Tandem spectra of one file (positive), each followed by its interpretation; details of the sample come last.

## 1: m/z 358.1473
Masse 358.148, Int. 1.00 precursor
Masse 117.055, Int. 0.07 C5H9O3+
Masse 298.126, Int. 0.06 C12H21NNaO6+ (loss of C2H4O2)
Masse 79.022, Int. 0.04
Masse 73.066, Int. 0.04 C4H9O+
Masse 285.059, Int. 0.03 C10H14NaO8+ (loss of C4H11N)
Masse 86.097, Int. 0.03 C5H12N+
Masse 159.065, Int. 0.03 C7H11O4+
Masse 101.061, Int. 0.03 C5H9O2+
Masse 145.050, Int. 0.03 C6H9O4+
Assignment: Ion formula probably C14H25NNaO8+. This ion alone may not settle the call. Retention 2.5 min.

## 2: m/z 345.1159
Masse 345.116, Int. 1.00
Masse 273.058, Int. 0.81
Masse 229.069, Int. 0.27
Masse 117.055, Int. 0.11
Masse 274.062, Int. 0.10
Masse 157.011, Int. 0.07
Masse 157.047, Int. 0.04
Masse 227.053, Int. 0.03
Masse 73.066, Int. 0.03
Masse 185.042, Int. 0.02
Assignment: Low-mass fragments fit 117.055 C5H9O3+. Ranked ion formulas (unconfirmed): C13H22NaO9+ (score 0.27, explains 87%). Retention 2.5 min.

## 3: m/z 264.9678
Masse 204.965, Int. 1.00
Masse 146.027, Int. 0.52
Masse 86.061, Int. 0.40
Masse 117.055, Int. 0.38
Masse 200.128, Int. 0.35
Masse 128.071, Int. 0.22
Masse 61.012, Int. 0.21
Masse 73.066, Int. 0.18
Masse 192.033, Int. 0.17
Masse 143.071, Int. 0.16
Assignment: No confident match or formula. Retention 2.4 min.

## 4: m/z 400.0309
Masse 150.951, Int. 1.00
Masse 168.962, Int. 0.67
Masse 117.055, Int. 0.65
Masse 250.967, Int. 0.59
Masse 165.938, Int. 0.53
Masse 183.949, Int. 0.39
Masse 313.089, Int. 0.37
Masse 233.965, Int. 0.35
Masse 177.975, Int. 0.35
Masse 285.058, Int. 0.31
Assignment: Reads as inorganic or metal-containing ion. Retention 2.4 min.

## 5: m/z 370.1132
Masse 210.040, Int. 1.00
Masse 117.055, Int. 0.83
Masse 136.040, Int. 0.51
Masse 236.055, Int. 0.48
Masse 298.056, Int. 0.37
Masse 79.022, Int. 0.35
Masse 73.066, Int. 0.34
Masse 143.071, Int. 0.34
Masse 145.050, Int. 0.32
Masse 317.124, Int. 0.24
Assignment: Ranked ion formulas (unconfirmed): C16H20NO9+ (score 0.67, explains 76%). If C16H20NO9+: fragments: 298.056 C12H12NO8+, 236.055 C11H10NO5+, 210.040 C9H8NO5+, 145.050 C6H9O4+, 117.055 C5H9O3+, 73.066 C4H9O+. Retention 2.4 min.

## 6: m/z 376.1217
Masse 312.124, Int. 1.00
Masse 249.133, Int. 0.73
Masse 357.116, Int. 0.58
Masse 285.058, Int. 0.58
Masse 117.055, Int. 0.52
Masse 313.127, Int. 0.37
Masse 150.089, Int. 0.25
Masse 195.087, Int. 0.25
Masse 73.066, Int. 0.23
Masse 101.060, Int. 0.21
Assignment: Mass differences fit C3H9NO2 to 285.058. Low-mass fragments fit 117.055 C5H9O3+, 101.060 C5H9O2+, 73.066 C4H9O+. Retention 2.5 min.

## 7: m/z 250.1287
Masse 143.071, Int. 1.00
Masse 117.055, Int. 0.70 C5H9O3+
Masse 101.060, Int. 0.50 C5H9O2+
Masse 73.066, Int. 0.50 C4H9O+
Masse 215.092, Int. 0.48 C10H15O5+ (loss of H2O + NH3)
Masse 143.034, Int. 0.30
Masse 115.039, Int. 0.27 C5H7O3+
Masse 121.029, Int. 0.24 C7H5O2+
Masse 108.056, Int. 0.21
Masse 150.951, Int. 0.19
Assignment: Ion formula probably C10H20NO6+. Retention 2.5 min.

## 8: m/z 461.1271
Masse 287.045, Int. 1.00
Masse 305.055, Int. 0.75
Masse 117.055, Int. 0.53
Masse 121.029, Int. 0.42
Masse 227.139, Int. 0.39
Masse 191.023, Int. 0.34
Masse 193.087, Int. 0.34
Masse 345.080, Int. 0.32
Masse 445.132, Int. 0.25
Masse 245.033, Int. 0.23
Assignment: Low-mass fragments fit 117.055 C5H9O3+. Retention 2.6 min.

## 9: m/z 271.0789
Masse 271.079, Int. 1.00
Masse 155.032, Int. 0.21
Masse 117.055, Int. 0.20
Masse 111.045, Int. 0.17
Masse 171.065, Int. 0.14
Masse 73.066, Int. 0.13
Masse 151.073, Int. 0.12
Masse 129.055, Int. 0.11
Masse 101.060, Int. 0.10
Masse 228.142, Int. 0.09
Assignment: Low-mass fragments fit 117.055 C5H9O3+, 111.045 C6H7O2+, 101.060 C5H9O2+, 73.066 C4H9O+. Retention 2.5 min.

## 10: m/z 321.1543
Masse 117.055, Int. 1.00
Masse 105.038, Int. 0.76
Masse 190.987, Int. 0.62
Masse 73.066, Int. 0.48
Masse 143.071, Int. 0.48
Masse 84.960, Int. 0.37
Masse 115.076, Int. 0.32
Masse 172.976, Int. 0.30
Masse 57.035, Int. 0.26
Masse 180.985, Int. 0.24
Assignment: Low-mass fragments fit 117.055 C5H9O3+, 73.066 C4H9O+, 57.035 C3H5O+. Retention 2.4 min.

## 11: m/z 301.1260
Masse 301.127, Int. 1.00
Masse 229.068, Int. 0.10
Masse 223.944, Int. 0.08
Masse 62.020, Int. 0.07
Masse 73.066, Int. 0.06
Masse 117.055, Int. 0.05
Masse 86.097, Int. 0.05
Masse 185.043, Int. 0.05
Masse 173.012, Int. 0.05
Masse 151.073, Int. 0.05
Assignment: Low-mass fragments fit 117.055 C5H9O3+, 86.097 C5H12N+, 73.066 C4H9O+. Often a marker: 86.097 (leucine or isoleucine immonium); isomers are possible. Retention 2.5 min.

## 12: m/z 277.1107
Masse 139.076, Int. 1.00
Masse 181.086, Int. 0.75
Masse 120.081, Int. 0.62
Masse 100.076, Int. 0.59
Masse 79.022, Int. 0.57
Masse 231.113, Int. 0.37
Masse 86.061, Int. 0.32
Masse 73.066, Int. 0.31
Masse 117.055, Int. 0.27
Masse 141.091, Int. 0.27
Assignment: Low-mass fragments fit 120.081 C8H10N+, 117.055 C5H9O3+, 86.061 C4H8NO+, 73.066 C4H9O+. Often a marker: 120.081 (phenylalanine immonium); isomers are possible. Retention 2.5 min.

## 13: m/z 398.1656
Masse 175.060, Int. 1.00 C7H11O5+
Masse 117.055, Int. 0.68 C5H9O3+
Masse 145.050, Int. 0.61 C6H9O4+
Masse 345.119, Int. 0.43 C15H21O9+ (loss of 2 H2O + NH3)
Masse 363.128, Int. 0.36 C15H23O10+ (loss of H2O + NH3)
Masse 79.022, Int. 0.30
Masse 143.071, Int. 0.30
Masse 273.061, Int. 0.30
Masse 73.066, Int. 0.26 C4H9O+
Masse 101.024, Int. 0.26 C4H5O3+
Assignment: Ion formula probably C15H28NO11+. Retention 2.4 min.

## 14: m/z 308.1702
Masse 117.055, Int. 1.00 C5H9O3+
Masse 183.066, Int. 0.97
Masse 145.050, Int. 0.89 C6H9O4+
Masse 155.070, Int. 0.85 C8H11O3+
Masse 129.055, Int. 0.75 C6H9O3+
Masse 275.112, Int. 0.73
Masse 101.060, Int. 0.50 C5H9O2+
Masse 248.107, Int. 0.49
Masse 73.066, Int. 0.47 C4H9O+
Masse 257.102, Int. 0.47
Assignment: Ion formula probably C13H26NO7+. Retention 2.3 min.

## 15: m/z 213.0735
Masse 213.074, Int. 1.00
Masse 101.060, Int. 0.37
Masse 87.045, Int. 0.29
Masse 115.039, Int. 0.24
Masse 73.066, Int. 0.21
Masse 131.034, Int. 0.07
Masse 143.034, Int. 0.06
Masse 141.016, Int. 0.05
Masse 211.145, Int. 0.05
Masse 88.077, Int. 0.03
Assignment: Low-mass fragments fit 115.039 C5H7O3+, 101.060 C5H9O2+, 87.045 C4H7O2+, 73.066 C4H9O+. Ranked ion formulas (unconfirmed): C8H14NaO5+ (score 0.22, explains 73%). Retention 2.4 min.

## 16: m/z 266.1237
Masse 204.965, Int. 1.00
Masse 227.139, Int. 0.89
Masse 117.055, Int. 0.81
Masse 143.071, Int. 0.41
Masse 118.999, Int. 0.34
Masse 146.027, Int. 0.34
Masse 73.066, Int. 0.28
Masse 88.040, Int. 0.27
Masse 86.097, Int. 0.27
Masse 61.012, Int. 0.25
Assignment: Ion formula probably C10H20NO7+. This ion alone may not settle the call. Some main peaks are unassigned, so the spectrum may be mixed. Retention 2.5 min.

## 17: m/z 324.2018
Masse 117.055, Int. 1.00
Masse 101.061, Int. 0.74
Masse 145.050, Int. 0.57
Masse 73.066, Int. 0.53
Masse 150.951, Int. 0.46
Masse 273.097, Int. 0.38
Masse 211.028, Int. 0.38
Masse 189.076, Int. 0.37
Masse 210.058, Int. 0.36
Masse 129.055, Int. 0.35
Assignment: Ion formula probably C14H30NO7+. Retention 2.5 min.

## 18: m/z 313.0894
Masse 313.090, Int. 1.00 precursor
Masse 185.042, Int. 0.16 C6H10NaO5+
Masse 143.071, Int. 0.06
Masse 223.058, Int. 0.06 C9H12NaO5+ (loss of C3H6O3)
Masse 115.037, Int. 0.04 C3H8NaO3+
Masse 73.066, Int. 0.03 C4H9O+
Masse 259.082, Int. 0.02 C11H15O7+ (loss of CH3NaO)
Masse 243.048, Int. 0.02 C8H12NaO7+ (loss of C4H6O)
Masse 117.055, Int. 0.02 C5H9O3+
Masse 215.053, Int. 0.01 C7H12NaO6+ (loss of C5H6O2)
Assignment: Ion formula probably C12H18NaO8+. Retention 2.5 min.

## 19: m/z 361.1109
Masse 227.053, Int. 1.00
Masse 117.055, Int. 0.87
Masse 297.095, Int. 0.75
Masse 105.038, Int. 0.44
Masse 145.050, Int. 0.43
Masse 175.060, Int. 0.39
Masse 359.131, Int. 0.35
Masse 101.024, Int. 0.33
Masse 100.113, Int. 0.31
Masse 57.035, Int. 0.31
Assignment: Mass differences fit CH2O2 + H2O to 297.095. Low-mass fragments fit 117.055 C5H9O3+, 101.024 C4H5O3+, 100.113 C6H14N+. Retention 2.4 min.

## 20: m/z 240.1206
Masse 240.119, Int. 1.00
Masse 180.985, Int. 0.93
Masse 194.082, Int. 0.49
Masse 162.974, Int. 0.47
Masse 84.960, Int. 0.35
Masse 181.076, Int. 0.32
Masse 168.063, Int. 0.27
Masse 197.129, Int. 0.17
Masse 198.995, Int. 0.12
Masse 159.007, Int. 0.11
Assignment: Not annotated. Retention 2.5 min.

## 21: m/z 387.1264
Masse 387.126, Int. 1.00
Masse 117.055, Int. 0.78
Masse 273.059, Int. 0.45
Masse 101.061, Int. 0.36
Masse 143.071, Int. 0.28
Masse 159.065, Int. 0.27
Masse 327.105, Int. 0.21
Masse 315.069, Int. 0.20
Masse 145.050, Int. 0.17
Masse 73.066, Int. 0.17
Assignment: Low-mass fragments fit 117.055 C5H9O3+, 101.061 C5H9O2+, 73.066 C4H9O+. Retention 2.5 min.

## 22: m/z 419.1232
Masse 247.049, Int. 1.00
Masse 193.002, Int. 0.53
Masse 130.160, Int. 0.52
Masse 117.055, Int. 0.49 C5H9O3+
Masse 174.992, Int. 0.49 C5H4ClN2O3+
Masse 265.059, Int. 0.38 C10H10ClN6O+
Masse 237.101, Int. 0.38
Masse 319.107, Int. 0.34 C14H16ClN6O+
Masse 255.047, Int. 0.27
Masse 219.091, Int. 0.26
Assignment: Ion formula probably C18H20ClN6O4+. Retention 2.4 min.

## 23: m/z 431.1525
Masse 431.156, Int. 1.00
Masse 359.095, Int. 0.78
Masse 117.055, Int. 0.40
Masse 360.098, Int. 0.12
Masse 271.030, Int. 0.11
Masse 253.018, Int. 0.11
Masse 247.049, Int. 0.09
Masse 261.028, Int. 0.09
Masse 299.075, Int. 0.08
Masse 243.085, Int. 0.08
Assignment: Low-mass fragments fit 117.055 C5H9O3+. Retention 2.4 min.

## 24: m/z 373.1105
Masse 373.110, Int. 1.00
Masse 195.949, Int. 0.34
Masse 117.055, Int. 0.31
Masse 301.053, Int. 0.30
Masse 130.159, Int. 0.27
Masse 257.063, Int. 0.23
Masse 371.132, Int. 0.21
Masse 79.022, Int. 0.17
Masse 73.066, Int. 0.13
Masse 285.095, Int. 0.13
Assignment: Low-mass fragments fit 130.159 C8H20N+, 117.055 C5H9O3+, 73.066 C4H9O+. Retention 2.3 min.

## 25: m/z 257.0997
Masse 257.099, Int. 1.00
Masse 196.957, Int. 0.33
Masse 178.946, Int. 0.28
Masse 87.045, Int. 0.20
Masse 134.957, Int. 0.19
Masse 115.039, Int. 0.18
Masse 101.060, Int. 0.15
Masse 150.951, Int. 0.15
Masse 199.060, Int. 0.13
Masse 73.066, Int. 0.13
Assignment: Low-mass fragments fit 115.039 C5H7O3+, 101.060 C5H9O2+, 87.045 C4H7O2+, 73.066 C4H9O+. Retention 2.6 min.

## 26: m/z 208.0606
Masse 162.055, Int. 1.00 C9H8NO2+ (loss of CH2O2)
Masse 107.050, Int. 0.55 C7H7O+
Masse 208.061, Int. 0.28 precursor
Masse 163.059, Int. 0.11
Masse 79.022, Int. 0.08
Masse 166.087, Int. 0.07
Masse 86.097, Int. 0.06
Masse 181.134, Int. 0.06
Masse 153.139, Int. 0.05
Masse 119.053, Int. 0.05
Assignment: C10H10NO4+; most likely C10H9NO4 as [M+H]+. No structure assigned. Retention 2.5 min.
Structure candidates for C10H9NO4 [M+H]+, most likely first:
  O=C1NC(C(=O)O)Cc2ccc(O)cc21, p=12%
  JS-1, O=C(O)C1Cc2cc(O)c(O)cc2C=N1, p=4%
  not listed, p=84%

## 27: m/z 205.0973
Masse 120.081, Int. 1.00 C8H10N+ (loss of C3H3NO2)
Masse 205.097, Int. 0.37
Masse 177.102, Int. 0.25 C10H13N2O+ (loss of CO)
Masse 132.081, Int. 0.16 C9H10N+ (loss of C2H3NO2)
Masse 121.085, Int. 0.09
Masse 160.076, Int. 0.08 C10H10NO+ (loss of CH3NO)
Masse 131.050, Int. 0.08 C9H7O+ (loss of C2H6N2O)
Masse 148.076, Int. 0.07 C9H10NO+ (loss of C2H3NO)
Masse 69.071, Int. 0.06 C5H9+
Masse 129.055, Int. 0.05
Assignment: Tentatively O=C1CNC(=O)C(Cc2ccccc2)N1 or a related isomer (C11H12N2O2, [M+H]+). Likely class: Carboxylic acids and derivatives. Retention 2.4 min.
Structure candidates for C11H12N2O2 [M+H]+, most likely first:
  O=C1CNC(=O)C(Cc2ccccc2)N1, p=55%
  not listed, p=45%

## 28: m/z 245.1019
Masse 117.055, Int. 1.00 C5H9O3+
Masse 129.055, Int. 0.39 C6H9O3+
Masse 111.045, Int. 0.30 C6H7O2+
Masse 83.050, Int. 0.12 C5H7O+
Masse 57.035, Int. 0.10 C3H5O+
Masse 86.097, Int. 0.09
Masse 101.024, Int. 0.06 C4H5O3+
Masse 118.058, Int. 0.06
Masse 86.061, Int. 0.04
Masse 61.030, Int. 0.03
Assignment: Ion formula probably C11H17O6+. This ion alone may not settle the call. Retention 2.3 min.

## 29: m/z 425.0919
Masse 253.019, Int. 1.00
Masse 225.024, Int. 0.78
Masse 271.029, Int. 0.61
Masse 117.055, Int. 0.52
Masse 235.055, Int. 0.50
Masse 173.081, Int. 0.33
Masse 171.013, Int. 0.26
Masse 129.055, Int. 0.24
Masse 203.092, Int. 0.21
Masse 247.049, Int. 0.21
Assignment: Low-mass fragments fit 117.055 C5H9O3+. Retention 2.5 min.

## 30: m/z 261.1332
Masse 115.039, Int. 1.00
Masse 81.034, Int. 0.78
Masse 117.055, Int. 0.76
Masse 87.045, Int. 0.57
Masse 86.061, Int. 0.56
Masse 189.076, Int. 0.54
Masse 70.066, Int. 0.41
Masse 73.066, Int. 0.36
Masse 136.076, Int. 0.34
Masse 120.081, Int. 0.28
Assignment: Low-mass fragments fit 120.081 C8H10N+, 117.055 C5H9O3+, 115.039 C5H7O3+, 87.045 C4H7O2+, 86.061 C4H8NO+, 81.034 C5H5O+, 73.066 C4H9O+, 70.066 C4H8N+. Often a marker: 120.081 (phenylalanine immonium), 70.066 (proline immonium); isomers are possible. Retention 2.4 min.

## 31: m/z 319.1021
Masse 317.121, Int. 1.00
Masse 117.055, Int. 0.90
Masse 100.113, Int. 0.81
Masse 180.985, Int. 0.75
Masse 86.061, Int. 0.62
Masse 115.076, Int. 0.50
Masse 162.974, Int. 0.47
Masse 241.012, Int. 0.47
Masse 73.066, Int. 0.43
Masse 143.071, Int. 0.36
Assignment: Low-mass fragments fit 117.055 C5H9O3+, 100.113 C6H14N+, 86.061 C4H8NO+, 73.066 C4H9O+. Retention 2.3 min.

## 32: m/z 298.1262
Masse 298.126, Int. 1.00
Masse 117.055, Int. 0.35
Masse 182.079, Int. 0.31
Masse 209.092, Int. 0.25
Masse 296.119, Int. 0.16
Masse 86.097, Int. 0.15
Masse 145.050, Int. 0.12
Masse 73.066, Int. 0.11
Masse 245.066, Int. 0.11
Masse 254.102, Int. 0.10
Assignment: Low-mass fragments fit 117.055 C5H9O3+, 86.097 C5H12N+, 73.066 C4H9O+. Often a marker: 86.097 (leucine or isoleucine immonium); isomers are possible. Retention 2.4 min.

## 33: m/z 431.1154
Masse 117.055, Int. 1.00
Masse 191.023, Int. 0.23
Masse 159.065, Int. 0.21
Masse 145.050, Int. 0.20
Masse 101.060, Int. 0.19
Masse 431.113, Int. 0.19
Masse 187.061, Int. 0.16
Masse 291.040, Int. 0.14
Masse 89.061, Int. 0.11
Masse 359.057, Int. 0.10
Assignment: Low-mass fragments fit 117.055 C5H9O3+, 101.060 C5H9O2+, 89.061 C4H9O2+. Retention 2.3 min.

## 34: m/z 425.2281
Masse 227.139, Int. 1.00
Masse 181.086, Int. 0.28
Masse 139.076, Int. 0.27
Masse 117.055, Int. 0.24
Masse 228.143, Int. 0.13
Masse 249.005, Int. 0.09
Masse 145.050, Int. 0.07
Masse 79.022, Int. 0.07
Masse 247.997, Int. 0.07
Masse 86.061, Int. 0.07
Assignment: Low-mass fragments fit 117.055 C5H9O3+, 86.061 C4H8NO+. Retention 2.6 min.

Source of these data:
Organism: Fusarium fujikuroi
Instrument: Q Exactive
Study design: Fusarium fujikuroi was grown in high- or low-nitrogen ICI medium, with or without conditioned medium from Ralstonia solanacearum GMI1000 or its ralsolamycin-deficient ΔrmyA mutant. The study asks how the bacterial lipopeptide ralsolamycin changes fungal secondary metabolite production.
Medium: high-nitrogen ICI medium (60 mM NH4NO3)
Treatment: unconditioned medium control
Material: culture extract
Title: Fusarium
